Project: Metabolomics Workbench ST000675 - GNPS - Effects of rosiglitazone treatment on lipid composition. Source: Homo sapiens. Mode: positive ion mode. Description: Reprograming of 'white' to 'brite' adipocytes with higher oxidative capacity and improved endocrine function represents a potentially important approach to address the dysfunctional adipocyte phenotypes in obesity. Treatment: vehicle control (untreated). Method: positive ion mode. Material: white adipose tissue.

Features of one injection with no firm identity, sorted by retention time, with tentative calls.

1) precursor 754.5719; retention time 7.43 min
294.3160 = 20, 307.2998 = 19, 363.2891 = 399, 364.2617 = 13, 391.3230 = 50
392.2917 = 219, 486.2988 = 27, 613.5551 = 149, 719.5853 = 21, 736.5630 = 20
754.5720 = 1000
Precursor loses C2H8NO4P to 613.5551. Tentatively the lipid PE O-38:4 (C43H80NO7P, [M+H]+).

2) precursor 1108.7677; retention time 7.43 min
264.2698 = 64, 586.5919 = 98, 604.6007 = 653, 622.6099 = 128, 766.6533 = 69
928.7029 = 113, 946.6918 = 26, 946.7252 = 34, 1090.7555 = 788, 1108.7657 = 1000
Precursor loses H2O to 1090.7555, C6H12O6 to 928.7029. Likely formula C58H109NO18 ([M+H]+, ion C58H110NO18+). Class: Sphingolipids.
Candidates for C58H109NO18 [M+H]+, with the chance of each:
- CCCCCCCCCCCCCC=CC(O)C(COC1OC(COC2OC(CO)C(OC3OC(CO)C(O)C(O)C3O)C(O)C2O)C(O)C(O)C1O)NC(=O)CCCCCCCCCCCCCCCCCCCCC, p=0.14
- CCCCCCCCCCCCCC=CC(O)C(COC1OC(CO)C(OC2OC(CO)C(OC3OC(CO)C(O)C(O)C3O)C(O)C2O)C(O)C1O)NC(=O)CCCCCCCCCCCCCCCCCCCCC, p=0.09
- CCCCCCCCCCCCCCCCCCCCCCCCCCCCCCCCCC=CC(O)C(COC1OC(CO)C(OC2OC(CO)C(OC3OC(CO)C(O)C(O)C3O)C(O)C2O)C(O)C1O)NC(C)=O, p=0.05
- iGb3Cer d18:1/22:0, CCCCCCCCCCCCCC=CC(O)C(COC1OC(CO)C(OC2OC(CO)C(O)C(OC3OC(CO)C(O)C(O)C3O)C2O)C(O)C1O)NC(=O)CCCCCCCCCCCCCCCCCCCCC, p=0.04
- not listed, p=0.68

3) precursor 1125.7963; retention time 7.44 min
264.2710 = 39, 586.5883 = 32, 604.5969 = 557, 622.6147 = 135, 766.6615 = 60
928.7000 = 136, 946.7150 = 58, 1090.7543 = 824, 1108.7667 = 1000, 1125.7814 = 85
Precursor loses NH3 to 1108.7667. Likely formula C58H109NO18 ([M+NH4]+, ion C58H113N2O18+). Class: Sphingolipids.
Candidates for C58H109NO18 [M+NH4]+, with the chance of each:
- CCCCCCCCCCCCCC=CC(O)C(COC1OC(CO)C(OC2OC(CO)C(OC3OC(CO)C(O)C(O)C3O)C(O)C2O)C(O)C1O)NC(=O)CCCCCCCCCCCCCCCCCCCCC, p=0.07
- iGb3Cer d18:0/22:1, CCCCCCCCC=CCCCCCCCCCCCC(=O)NC(COC1OC(CO)C(OC2OC(CO)C(O)C(OC3OC(CO)C(O)C(O)C3O)C2O)C(O)C1O)C(O)CCCCCCCCCCCCCCC, p=0.06
- CCCCCCCCCCCCCC=CC(O)C(COC1OC(COC2OC(CO)C(OC3OC(CO)C(O)C(O)C3O)C(O)C2O)C(O)C(O)C1O)NC(=O)CCCCCCCCCCCCCCCCCCCCC, p=0.03
- not listed, p=0.84

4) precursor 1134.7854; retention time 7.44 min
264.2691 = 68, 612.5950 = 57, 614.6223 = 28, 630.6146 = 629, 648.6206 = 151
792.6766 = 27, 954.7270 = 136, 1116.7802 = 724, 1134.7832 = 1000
Precursor loses H2O to 1116.7802, C6H12O6 to 954.7270. Likely formula C60H111NO18 ([M+H]+, ion C60H112NO18+). Class: Sphingolipids.
Candidates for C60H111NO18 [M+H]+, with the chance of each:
- CCCCCCCCCC=CCCC=CC(O)C(COC1OC(CO)C(OC2OC(CO)C(OC3OC(CO)C(O)C(O)C3O)C(O)C2O)C(O)C1O)NC(=O)CCCCCCCCCCCCCCCCCCCCCCC, p=0.13
- CCCCCCCCCCCCCCCCCCCCCCCCCCCCCC=CCCC=CC(O)C(COC1OC(CO)C(OC2OC(CO)C(OC3OC(CO)C(O)C(O)C3O)C(O)C2O)C(O)C1O)NC(=O)CCC, p=0.09
- CCCC=CCCC=CC(O)C(COC1OC(CO)C(OC2OC(CO)C(OC3OC(CO)C(O)C(O)C3O)C(O)C2O)C(O)C1O)NC(=O)CCCCCCCCCCCCCCCCCCCCCCCCCCCCC, p=0.05
- iGb3Cer d18:1/24:1, CCCCCCCCC=CCCCCCCCCCCCCCC(=O)NC(COC1OC(CO)C(OC2OC(CO)C(O)C(OC3OC(CO)C(O)C(O)C3O)C2O)C(O)C1O)C(O)C=CCCCCCCCCCCCCC, p=0.04
- CCCCCCCCCCCCCCCCCCCCCCCCCCCCC=CCCC=CC(O)C(COC1OC(CO)C(OC2OC(CO)C(OC3OC(CO)C(O)C(O)C3O)C(O)C2O)C(O)C1O)NC(=O)CCCC, p=0.04
- not listed, p=0.65

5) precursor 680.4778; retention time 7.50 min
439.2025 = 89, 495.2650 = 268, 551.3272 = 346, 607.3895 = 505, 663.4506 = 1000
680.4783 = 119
Precursor loses NH3 to 663.4506. Likely Tris(2,4-di-tert-butylphenyl)phosphate, CC(C)(C)c1ccc(OP(=O)(Oc2ccc(C(C)(C)C)cc2C(C)(C)C)Oc2ccc(C(C)(C)C)cc2C(C)(C)C)c(C(C)(C)C)c1 (C42H63O4P, [M+NH4]+). Class: Organic phosphoric acids and derivatives.
Candidates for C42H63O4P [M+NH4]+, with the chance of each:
- Tris(2,4-di-tert-butylphenyl)phosphate, CC(C)(C)c1ccc(OP(=O)(Oc2ccc(C(C)(C)C)cc2C(C)(C)C)Oc2ccc(C(C)(C)C)cc2C(C)(C)C)c(C(C)(C)C)c1, p=0.73
- tris(3,5-ditert-butylphenyl) phosphate, CC(C)(C)c1cc(OP(=O)(Oc2cc(C(C)(C)C)cc(C(C)(C)C)c2)Oc2cc(C(C)(C)C)cc(C(C)(C)C)c2)cc(C(C)(C)C)c1, p=0.04
- not listed, p=0.23

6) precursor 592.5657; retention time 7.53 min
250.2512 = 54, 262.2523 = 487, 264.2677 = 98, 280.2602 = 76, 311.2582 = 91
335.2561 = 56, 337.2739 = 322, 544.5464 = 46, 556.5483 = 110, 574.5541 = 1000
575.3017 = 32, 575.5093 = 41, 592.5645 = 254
Precursor loses H2O to 574.5541, 2 H2O to 556.5483. Tentatively the lipid Cer 38:2;O2 (C38H73NO3, [M+H]+).

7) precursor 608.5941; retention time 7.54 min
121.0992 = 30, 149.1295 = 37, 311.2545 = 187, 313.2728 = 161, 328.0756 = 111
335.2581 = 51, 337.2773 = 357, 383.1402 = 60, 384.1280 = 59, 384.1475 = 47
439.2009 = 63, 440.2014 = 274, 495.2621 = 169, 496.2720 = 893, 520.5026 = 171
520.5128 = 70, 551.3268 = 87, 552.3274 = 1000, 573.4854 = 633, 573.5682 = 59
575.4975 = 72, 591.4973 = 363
Ion formula probably C39H78NO3+. Some main peaks are unassigned, so the spectrum may be mixed.

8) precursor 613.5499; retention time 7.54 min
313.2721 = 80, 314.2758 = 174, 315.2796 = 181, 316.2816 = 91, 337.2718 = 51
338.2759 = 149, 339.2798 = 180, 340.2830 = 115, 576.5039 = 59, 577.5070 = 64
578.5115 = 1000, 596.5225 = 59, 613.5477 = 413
Precursor loses H2O + NH3 to 578.5115. Ion formula probably C36H73N2O5+.

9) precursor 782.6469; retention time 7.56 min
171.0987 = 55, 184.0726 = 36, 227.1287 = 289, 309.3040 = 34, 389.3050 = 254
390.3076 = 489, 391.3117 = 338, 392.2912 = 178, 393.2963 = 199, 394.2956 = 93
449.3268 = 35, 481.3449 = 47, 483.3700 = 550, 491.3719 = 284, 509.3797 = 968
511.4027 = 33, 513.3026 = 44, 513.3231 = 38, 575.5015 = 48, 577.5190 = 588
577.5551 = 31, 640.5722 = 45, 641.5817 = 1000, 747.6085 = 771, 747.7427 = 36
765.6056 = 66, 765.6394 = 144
Precursor loses H2O + NH3 to 747.6085. Ion formula probably C46H88NO8+.

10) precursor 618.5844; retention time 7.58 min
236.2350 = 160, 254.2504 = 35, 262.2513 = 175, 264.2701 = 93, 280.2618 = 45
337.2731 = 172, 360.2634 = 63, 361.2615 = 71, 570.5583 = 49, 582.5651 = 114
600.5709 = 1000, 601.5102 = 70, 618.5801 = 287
Precursor loses 2 H2O to 582.5651. Likely formula C40H75NO3 ([M+H]+, ion C40H76NO3+). A better scan would help confirm this.

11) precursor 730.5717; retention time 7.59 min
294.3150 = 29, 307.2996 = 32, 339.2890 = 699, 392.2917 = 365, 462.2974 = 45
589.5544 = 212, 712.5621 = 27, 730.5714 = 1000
Precursor loses C2H8NO4P to 589.5544. Tentatively the lipid PE O-36:2 (C41H80NO7P, [M+H]+).

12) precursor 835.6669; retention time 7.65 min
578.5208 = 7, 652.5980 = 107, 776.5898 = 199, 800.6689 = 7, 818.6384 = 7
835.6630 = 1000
Likely formula C47H93N2O6P ([M+Na]+, ion C47H93N2NaO6P+).

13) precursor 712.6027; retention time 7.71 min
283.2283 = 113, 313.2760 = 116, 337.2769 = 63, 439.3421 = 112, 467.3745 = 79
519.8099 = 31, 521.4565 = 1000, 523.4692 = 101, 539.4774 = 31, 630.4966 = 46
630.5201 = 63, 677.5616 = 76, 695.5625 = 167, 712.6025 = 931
Ion formula probably C42H82NO7+.

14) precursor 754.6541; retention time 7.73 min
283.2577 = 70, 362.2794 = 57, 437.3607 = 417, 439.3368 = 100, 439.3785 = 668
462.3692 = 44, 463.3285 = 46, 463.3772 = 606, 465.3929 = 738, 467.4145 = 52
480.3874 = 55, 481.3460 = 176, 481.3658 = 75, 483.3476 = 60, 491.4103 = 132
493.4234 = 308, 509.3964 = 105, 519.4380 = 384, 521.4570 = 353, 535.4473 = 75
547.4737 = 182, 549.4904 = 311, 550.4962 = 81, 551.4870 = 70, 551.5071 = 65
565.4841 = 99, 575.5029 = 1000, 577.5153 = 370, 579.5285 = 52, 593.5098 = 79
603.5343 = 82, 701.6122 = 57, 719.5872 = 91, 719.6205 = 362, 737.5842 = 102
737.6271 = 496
Precursor loses NH3 to 737.6271, H2O + NH3 to 719.6205. No formula scored well. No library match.

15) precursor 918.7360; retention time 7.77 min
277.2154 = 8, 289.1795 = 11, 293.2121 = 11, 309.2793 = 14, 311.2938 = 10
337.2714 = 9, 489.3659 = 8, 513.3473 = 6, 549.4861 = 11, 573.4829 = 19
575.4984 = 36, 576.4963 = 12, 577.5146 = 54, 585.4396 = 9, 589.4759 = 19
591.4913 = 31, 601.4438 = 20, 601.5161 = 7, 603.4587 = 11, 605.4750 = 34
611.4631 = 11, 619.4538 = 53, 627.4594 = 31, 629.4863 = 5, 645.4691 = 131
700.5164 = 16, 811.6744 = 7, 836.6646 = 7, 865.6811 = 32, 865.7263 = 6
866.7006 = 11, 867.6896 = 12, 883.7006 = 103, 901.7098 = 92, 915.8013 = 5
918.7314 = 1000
Precursor loses NH3 to 901.7098, H2O + NH3 to 883.7006. Ion formula probably C55H100NO9+.

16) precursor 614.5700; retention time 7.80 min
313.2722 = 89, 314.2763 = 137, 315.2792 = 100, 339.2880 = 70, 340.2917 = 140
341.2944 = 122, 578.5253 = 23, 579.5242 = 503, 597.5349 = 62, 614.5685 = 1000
Composition C37H76NO5+; not identified further.
